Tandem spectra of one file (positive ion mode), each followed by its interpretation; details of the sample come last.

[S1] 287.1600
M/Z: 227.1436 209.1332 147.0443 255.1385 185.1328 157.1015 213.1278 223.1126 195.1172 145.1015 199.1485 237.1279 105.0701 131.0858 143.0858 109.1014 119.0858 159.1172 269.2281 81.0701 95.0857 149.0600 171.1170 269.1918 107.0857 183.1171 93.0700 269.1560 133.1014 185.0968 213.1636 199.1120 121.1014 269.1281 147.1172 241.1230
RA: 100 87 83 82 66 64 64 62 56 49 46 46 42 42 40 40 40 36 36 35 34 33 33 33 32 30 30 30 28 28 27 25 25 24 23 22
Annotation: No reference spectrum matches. Formula: undetermined. By mass alone: 159.1172 C12H15+, 119.0858 C9H11+, 109.1014 C8H13+, 107.0857 C8H11+, 105.0701 C8H9+, 95.0857 C7H11+, 93.0700 C7H9+, 81.0701 C6H9+. It comes off at 9.0 min.

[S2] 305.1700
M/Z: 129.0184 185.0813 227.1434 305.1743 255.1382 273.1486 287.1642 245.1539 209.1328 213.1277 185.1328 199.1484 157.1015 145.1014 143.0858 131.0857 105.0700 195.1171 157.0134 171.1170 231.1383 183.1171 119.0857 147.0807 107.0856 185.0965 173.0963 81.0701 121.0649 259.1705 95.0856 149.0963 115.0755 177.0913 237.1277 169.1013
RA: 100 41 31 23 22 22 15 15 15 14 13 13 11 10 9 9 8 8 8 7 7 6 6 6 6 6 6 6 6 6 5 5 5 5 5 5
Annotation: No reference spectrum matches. Formula: undetermined. By mass alone: 171.1170 C13H15+, 157.1015 C12H13+, 143.0858 C11H11+, 129.0184 C5H5O4+, 119.0857 C9H11+, 107.0856 C8H11+, 105.0700 C8H9+, 81.0701 C6H9+. It comes off at 9.1 min.

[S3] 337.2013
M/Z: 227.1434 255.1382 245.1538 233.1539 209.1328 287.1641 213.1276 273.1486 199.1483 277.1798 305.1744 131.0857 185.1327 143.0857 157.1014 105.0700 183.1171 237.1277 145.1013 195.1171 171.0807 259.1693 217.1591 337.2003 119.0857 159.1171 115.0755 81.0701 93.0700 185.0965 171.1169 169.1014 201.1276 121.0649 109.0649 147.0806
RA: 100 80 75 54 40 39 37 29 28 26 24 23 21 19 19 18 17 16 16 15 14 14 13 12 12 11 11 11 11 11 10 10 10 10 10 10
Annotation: Assigned ions: 287.1641 C18H23O3+, 255.1382 C17H19O2+, 245.1538 C16H21O2+, 233.1539 C15H21O2+, 227.1434 C16H19O+, 209.1328 C16H17+. Ion C19H29O5+, likely [M+H]+ of C19H28O5; structure open. (p = 0.84). It comes off at 9.2 min.

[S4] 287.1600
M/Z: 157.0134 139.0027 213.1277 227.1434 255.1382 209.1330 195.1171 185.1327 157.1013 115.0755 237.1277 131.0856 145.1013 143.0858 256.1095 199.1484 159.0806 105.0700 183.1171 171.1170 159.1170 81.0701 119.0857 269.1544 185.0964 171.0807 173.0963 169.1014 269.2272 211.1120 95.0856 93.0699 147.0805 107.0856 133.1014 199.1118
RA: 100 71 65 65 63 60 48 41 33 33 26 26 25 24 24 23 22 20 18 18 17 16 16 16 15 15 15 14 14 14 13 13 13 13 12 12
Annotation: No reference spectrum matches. Formula: undetermined. By mass alone: 159.1170 C12H15+, 157.0134 C6H5O5+, 119.0857 C9H11+, 115.0755 C6H11O2+, 105.0700 C8H9+, 95.0856 C7H11+, 93.0699 C7H9+, 81.0701 C6H9+. It comes off at 9.2 min.

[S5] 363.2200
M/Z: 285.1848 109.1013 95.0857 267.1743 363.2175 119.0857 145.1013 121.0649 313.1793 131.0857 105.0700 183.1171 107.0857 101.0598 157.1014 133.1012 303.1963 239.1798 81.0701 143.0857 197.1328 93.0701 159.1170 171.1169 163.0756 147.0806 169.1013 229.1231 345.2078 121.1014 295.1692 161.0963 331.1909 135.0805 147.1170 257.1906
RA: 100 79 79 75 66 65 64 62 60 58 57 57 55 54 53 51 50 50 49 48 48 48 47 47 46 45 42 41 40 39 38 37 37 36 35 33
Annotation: Main product ions: 285.1848 C19H25O2+, 109.1013 C8H13+, 95.0857 C7H11+. Ion formula probably C21H31O5+. (p = 0.80). It comes off at 9.2 min.

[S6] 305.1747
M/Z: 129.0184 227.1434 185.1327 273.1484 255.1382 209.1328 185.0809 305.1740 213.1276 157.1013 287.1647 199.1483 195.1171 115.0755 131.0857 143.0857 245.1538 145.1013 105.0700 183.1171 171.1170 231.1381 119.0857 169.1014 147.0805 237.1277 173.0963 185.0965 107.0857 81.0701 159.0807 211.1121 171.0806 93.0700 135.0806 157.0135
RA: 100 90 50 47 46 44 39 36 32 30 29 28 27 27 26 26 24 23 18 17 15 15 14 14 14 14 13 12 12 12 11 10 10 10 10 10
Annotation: The ion is C18H25O4+. A better scan would help confirm this. (p = 0.96). It comes off at 9.3 min.

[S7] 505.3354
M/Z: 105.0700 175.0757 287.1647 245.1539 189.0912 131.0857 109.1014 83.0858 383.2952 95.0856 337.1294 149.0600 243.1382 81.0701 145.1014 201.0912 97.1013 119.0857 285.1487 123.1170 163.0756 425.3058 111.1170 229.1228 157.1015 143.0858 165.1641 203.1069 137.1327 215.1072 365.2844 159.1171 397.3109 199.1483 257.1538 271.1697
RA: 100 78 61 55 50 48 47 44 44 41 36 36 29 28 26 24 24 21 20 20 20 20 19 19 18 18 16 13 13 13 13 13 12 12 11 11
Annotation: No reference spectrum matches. Tentative formulas, best first: C30H49O4S+, score 0.77. By mass alone: 123.1170 C9H15+, 119.0857 C9H11+, 109.1014 C8H13+, 105.0700 C8H9+, 97.1013 C7H13+, 95.0856 C7H11+, 83.0858 C6H11+, 81.0701 C6H9+. It comes off at 9.3 min.

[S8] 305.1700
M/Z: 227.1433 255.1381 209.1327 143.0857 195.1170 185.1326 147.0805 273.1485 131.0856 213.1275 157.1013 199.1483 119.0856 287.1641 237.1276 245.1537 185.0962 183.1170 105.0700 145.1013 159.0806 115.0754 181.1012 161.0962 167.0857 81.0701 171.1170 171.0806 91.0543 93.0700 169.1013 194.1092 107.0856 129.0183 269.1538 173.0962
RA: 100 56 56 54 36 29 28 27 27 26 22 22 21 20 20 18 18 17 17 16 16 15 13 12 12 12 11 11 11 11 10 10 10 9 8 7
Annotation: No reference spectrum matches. Formula: undetermined. By mass alone: 171.1170 C13H15+, 157.1013 C12H13+, 143.0857 C11H11+, 119.0856 C9H11+, 115.0754 C6H11O2+, 105.0700 C8H9+, 91.0543 C7H7+, 81.0701 C6H9+. It comes off at 9.4 min.

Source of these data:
Source given for the study: environmental samples
Acquired on: Q Exactive
Material: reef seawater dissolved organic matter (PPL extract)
Extract: solid-phase extraction (PPL)
Setting: coral reef, Moorea
Data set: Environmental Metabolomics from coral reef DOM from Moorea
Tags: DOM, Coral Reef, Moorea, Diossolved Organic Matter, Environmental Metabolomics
